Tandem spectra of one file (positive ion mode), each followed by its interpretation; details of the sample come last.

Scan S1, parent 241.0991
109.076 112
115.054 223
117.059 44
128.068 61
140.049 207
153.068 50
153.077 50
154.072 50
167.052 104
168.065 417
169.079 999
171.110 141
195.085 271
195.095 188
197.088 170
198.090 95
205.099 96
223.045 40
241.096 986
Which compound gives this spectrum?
Losses from the precursor: CH2O2 to 195.095. Fragments with one fitting formula: 115.054 C9H7+, 109.076 C6H9N2+. Elutes at 8.0 min.

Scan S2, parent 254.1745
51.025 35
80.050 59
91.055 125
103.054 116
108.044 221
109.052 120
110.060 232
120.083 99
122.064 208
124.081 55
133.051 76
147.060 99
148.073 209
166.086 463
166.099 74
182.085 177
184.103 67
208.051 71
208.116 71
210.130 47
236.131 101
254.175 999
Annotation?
Main product ions: 166.086 C9H12NO2+, 110.060 C6H8NO+, 108.044 C6H6NO+, 103.054 C8H7+, 91.055 C7H7+, 80.050 C5H6N+. Likely formula C14H23NO3 ([M+H]+, ion C14H24NO3+). Elutes at 8.0 min.

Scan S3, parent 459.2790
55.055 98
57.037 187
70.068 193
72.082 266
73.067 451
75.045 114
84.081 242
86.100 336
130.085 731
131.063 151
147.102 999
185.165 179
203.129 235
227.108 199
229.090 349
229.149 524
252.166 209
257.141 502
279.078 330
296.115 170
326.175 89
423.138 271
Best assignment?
Fragments with one fitting formula: 84.081 C5H10N+, 75.045 C3H7O2+, 72.082 C4H10N+. Commonly read as 84.081 (lysine or pipecolate immonium), though other structures fit. Elutes at 8.0 min.

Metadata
Source given for the study: vinegar
Acquired on: Agilent 5977B,  TripleTOF5600
Material: commercial vinegar
Study: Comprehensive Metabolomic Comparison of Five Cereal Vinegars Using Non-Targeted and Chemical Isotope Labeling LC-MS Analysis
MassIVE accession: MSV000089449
